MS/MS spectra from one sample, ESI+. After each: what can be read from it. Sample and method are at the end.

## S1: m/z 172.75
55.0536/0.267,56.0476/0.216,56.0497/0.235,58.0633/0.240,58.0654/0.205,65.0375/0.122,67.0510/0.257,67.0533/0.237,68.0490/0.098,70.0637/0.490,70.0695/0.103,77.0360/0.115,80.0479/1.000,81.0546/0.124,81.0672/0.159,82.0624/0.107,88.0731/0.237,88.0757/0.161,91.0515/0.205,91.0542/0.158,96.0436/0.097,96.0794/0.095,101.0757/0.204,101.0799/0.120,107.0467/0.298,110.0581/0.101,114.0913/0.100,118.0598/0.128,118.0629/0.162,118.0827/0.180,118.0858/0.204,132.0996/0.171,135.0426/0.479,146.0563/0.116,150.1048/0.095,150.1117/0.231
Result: Formula: undetermined. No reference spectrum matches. Observed at 160 s.

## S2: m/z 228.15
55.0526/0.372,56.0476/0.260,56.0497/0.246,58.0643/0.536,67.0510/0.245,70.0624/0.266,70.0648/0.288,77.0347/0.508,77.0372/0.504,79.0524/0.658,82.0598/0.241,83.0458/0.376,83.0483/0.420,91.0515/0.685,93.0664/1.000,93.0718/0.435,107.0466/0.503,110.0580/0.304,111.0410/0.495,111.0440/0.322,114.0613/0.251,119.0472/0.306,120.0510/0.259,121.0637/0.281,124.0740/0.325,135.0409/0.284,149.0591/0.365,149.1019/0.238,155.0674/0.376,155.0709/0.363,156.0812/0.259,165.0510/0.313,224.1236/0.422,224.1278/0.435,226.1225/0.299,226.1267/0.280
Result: Low-mass fragments fit 156.0812 C11H10N+, 70.0648 C4H8N+, 56.0497 C3H6N+. Formula: undetermined. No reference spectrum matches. Observed at 161 s.

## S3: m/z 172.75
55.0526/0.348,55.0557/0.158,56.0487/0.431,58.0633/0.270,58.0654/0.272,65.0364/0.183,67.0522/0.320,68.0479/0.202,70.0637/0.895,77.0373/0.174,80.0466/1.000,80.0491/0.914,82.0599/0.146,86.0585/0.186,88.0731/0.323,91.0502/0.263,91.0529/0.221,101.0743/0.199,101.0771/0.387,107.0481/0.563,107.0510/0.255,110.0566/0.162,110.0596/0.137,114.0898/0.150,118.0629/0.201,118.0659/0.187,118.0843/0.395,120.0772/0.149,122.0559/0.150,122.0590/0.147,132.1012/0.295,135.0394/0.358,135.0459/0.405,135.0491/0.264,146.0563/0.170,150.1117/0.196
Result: Formula: undetermined. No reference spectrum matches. Observed at 160 s.

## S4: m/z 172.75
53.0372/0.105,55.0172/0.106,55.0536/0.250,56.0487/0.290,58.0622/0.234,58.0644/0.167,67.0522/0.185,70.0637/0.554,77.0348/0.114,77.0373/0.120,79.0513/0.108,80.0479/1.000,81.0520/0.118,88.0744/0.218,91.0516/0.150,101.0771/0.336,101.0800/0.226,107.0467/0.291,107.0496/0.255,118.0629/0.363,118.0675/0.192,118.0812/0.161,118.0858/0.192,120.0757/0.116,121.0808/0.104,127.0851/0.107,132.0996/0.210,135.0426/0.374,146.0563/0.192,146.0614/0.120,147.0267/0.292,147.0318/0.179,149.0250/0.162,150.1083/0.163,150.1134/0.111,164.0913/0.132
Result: Formula: undetermined. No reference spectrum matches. Observed at 158 s.

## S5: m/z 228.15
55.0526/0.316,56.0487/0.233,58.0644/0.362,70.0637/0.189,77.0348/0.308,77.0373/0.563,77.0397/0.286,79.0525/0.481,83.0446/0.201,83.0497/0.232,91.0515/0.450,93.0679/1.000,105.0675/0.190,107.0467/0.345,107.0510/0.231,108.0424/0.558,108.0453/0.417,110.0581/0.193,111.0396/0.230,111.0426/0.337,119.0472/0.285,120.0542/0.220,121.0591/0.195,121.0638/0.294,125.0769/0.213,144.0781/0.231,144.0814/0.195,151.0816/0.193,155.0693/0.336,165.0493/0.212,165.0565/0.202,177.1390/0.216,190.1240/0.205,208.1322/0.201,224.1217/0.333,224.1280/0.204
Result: Formula: undetermined. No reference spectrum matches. Observed at 160 s.

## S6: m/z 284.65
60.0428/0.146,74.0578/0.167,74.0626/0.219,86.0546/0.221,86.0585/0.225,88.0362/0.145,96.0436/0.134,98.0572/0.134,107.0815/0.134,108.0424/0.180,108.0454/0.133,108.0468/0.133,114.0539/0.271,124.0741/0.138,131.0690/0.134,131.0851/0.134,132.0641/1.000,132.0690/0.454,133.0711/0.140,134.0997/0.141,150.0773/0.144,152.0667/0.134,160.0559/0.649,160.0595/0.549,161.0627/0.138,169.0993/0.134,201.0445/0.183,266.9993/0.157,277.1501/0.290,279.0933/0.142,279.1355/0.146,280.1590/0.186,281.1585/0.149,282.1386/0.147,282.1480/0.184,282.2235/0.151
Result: Formula: undetermined. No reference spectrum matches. Observed at 158 s.

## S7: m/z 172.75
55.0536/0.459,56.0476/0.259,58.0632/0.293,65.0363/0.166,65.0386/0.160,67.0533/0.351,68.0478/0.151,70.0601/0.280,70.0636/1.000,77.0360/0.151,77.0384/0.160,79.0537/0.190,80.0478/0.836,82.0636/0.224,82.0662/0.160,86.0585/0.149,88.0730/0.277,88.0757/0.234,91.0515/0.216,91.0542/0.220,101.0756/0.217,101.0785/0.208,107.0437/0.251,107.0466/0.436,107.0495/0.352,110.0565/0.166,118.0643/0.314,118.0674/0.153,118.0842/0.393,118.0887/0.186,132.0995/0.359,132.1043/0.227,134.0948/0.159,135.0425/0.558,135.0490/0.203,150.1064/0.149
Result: Formula: undetermined. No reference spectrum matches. Observed at 161 s.

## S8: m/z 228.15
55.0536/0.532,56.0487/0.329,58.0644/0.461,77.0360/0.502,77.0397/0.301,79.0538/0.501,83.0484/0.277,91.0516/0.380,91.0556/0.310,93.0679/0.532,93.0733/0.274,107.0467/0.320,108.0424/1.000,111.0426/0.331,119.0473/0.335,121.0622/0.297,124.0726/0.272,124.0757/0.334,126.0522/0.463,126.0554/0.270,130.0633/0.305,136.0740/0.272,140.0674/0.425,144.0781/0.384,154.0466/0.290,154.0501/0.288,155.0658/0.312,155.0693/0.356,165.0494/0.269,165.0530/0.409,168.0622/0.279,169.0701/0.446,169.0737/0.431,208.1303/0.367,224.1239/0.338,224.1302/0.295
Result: Formula: undetermined. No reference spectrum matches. Observed at 158 s.

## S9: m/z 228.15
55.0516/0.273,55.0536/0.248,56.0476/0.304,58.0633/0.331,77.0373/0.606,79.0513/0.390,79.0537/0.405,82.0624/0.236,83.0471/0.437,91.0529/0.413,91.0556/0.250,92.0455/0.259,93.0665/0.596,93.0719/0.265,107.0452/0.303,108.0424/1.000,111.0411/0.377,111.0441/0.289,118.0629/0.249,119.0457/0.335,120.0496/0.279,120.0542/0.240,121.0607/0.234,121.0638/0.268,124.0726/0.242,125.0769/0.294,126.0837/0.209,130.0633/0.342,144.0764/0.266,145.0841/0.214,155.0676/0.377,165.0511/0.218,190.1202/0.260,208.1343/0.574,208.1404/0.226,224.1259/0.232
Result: Formula: undetermined. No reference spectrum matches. Observed at 159 s.

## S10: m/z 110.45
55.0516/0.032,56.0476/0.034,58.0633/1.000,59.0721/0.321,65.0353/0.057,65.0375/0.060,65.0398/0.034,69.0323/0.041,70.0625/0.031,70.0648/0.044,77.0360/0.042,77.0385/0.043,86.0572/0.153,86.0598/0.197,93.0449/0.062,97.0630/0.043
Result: Formula: undetermined. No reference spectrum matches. Observed at 157 s.

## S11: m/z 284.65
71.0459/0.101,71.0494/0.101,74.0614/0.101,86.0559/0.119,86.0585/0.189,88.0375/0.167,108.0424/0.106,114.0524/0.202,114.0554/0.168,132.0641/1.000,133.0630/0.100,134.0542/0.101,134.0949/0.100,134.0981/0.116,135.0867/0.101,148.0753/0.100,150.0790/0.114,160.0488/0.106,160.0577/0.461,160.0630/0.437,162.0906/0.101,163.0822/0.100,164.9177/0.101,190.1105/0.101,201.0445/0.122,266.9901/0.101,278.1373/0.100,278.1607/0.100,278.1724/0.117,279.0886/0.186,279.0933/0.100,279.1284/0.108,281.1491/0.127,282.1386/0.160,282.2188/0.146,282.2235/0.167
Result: Low-mass fragments fit 71.0494 C4H7O+. Formula: undetermined. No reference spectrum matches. Observed at 159 s.

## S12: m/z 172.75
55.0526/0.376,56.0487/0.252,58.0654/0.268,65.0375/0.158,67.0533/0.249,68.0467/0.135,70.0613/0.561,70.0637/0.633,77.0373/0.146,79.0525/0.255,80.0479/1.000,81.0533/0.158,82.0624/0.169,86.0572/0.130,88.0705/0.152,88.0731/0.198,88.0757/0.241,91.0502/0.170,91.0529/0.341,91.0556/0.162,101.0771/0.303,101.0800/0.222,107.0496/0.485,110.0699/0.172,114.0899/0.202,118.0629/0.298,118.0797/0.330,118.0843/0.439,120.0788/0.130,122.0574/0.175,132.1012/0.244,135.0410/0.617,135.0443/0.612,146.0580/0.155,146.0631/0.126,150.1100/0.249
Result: Formula: undetermined. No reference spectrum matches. Observed at 159 s.

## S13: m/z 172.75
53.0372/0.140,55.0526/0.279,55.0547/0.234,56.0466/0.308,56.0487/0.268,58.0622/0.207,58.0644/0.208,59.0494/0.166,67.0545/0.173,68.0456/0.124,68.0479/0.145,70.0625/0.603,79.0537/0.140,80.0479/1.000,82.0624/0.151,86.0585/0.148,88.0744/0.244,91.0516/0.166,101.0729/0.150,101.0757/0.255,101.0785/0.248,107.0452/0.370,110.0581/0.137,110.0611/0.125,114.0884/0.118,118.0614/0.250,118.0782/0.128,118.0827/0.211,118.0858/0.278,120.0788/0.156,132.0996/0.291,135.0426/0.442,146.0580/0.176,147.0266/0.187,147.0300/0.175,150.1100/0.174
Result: Formula: undetermined. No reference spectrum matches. Observed at 158 s.

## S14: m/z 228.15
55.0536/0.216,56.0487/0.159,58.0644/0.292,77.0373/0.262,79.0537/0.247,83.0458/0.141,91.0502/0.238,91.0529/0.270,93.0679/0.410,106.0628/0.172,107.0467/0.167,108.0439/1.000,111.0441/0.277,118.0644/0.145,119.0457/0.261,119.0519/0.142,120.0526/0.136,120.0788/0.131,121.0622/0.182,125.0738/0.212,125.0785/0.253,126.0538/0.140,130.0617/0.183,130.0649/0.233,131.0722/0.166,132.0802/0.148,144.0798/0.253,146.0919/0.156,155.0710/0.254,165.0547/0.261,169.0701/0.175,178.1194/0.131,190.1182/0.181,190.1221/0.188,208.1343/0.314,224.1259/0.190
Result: Low-mass fragments fit 130.0649 C9H8N+. Formula: undetermined. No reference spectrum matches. Observed at 158 s.

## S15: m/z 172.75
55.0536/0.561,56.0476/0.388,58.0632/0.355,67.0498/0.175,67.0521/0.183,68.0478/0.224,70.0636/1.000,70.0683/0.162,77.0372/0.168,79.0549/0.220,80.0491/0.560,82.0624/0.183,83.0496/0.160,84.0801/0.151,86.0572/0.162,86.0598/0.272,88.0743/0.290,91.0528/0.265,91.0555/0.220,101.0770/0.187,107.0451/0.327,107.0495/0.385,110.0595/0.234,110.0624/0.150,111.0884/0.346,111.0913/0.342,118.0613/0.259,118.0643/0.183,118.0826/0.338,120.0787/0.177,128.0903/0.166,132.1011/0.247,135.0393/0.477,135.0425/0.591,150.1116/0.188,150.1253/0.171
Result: Formula: undetermined. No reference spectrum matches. Observed at 162 s.

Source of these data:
Source given for the study: Water
Material: drinking water passive sampler extract
Method: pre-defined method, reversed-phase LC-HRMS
